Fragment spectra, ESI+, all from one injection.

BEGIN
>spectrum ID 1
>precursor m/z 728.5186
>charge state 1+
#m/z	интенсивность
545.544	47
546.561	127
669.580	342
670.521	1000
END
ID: Ion formula C38H76NNaO8P+; adduct and structure open. A better scan would help confirm this. RT = 3087 s

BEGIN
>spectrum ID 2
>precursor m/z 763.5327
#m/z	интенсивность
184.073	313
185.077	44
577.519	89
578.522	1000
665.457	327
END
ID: Best ion formula, uncertain: C40H77NO10P+. What was isolated is the M+1 isotope of that ion. RT = 3049 s

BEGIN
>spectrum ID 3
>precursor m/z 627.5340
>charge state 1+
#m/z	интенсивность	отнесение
91.054	158	C7H7+
93.070	121	C7H9+
95.085	289	C7H11+
97.101	104	C7H13+
105.070	158	C8H9+
107.086	81	C8H11+
109.101	182	C8H13+
117.070	79	C9H9+
119.086	211	C9H11+
121.101	98	C9H13+
123.117	79	C9H15+
131.086	90	C10H11+
133.101	163	C10H13+
135.117	44	C10H15+
137.132	51	C10H17+
145.101	71	C11H13+
147.117	81	C11H15+
157.101	45	C12H13+
161.133	52	C12H17+
171.117	56	C13H15+
175.148	47	C13H19+
203.180	217	C15H23+
264.269	78
267.268	62	C18H35O+
269.227	65	C20H29+
341.305	1000	C21H41O3+
395.317	102	C24H43O4+
627.535	402	precursor
END
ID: Best ion formula, uncertain: C41H71O4+. RT = 3055 s

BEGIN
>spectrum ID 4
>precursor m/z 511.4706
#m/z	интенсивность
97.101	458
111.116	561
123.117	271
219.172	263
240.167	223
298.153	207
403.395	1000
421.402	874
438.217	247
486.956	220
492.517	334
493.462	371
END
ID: Best ion formula, uncertain: C32H63O4+. RT = 3053 s

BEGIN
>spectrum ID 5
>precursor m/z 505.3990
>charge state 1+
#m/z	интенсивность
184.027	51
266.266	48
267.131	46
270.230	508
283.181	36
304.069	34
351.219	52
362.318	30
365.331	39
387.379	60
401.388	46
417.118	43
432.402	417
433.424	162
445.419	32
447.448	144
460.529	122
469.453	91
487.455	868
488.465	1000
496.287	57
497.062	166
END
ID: Likely siloxane background ion. A better scan would help confirm this. Confidence 0.93. RT = 3058 s

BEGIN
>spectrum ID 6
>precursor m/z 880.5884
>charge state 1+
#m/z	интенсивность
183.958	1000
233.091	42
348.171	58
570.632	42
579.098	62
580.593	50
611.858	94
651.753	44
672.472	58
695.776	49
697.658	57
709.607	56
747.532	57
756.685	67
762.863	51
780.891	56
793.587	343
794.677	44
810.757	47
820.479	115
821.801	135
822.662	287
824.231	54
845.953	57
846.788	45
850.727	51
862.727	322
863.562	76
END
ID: Best ion formula, uncertain: C45H87NO13P+. A better scan would help confirm this. Much of the strong signal is not assigned to this ion. RT = 3014 s

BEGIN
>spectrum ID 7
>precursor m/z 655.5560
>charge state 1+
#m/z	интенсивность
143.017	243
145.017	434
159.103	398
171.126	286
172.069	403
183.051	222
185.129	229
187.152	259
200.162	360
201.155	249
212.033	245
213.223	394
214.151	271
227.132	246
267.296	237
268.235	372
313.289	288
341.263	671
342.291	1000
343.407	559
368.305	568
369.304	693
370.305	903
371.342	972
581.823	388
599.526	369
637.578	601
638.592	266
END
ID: Best ion formula, uncertain: C43H73O4+. What was isolated is the M+2 isotope of that ion. RT = 3026 s

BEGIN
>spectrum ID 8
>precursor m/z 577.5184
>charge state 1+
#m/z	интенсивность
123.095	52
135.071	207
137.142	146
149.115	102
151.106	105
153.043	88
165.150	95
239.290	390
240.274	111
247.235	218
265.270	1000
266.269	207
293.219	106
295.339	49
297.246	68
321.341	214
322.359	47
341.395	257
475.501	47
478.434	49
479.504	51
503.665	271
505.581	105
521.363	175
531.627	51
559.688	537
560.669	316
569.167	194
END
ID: Ion formula C37H69O4+; adduct and structure open. A better scan would help confirm this. RT = 3049 s

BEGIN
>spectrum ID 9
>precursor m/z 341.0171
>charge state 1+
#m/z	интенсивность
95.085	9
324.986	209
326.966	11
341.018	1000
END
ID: Formula candidates: C14H14ClN2O2S2+, score 0.30; C10H13O11S+, score 0.14. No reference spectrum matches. RT = 3022 s

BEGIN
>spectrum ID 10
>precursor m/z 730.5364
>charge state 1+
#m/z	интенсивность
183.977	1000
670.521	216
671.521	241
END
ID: Best ion formula, uncertain: C40H77NO8P+. A better scan would help confirm this. Confidence 0.70. RT = 3072 s

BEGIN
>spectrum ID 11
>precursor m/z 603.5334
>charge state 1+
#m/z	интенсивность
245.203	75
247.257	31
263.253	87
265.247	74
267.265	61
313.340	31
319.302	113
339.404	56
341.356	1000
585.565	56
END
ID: Best ion formula, uncertain: C39H71O4+. Much of the strong signal is not assigned to this ion. RT = 3074 s

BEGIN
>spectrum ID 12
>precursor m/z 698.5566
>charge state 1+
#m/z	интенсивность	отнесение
264.261	63
506.578	53
518.565	1000	C36H72N+
520.596	125
536.564	376
END
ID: Best ion formula, uncertain: C40H76NO8+. Confidence 0.74. RT = 3061 s

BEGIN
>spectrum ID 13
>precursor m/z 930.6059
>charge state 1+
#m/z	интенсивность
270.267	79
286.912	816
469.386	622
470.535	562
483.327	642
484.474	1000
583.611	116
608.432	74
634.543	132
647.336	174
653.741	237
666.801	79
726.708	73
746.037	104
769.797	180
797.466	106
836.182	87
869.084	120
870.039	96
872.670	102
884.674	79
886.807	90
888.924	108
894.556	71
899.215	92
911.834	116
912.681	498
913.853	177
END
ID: Best ion formula, uncertain: C49H89NO13P+. Much of the strong signal is not assigned to this ion. RT = 3029 s

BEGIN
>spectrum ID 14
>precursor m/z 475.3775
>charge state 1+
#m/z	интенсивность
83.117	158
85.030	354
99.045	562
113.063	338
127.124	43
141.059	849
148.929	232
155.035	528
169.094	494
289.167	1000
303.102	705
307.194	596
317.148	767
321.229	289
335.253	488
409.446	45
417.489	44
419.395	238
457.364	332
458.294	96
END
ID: Ion formula C30H51O4+; adduct and structure open. A better scan would help confirm this. Much of the strong signal is not assigned to this ion. RT = 3053 s

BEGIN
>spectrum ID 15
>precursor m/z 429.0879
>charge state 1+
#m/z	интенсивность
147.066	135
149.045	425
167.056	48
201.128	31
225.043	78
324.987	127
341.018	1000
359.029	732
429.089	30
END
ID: Likely siloxane background ion. Confidence 0.95. RT = 3014 s

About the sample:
Species: Homo sapiens
Mass spectrometer: LTQ Orbitrap Velos
Method: lipidomics, positive mode
Treatment: MERS-CoV delta35 mutant infection
Material: Calu-3 2B4 cells
Time: 7 hours
Title: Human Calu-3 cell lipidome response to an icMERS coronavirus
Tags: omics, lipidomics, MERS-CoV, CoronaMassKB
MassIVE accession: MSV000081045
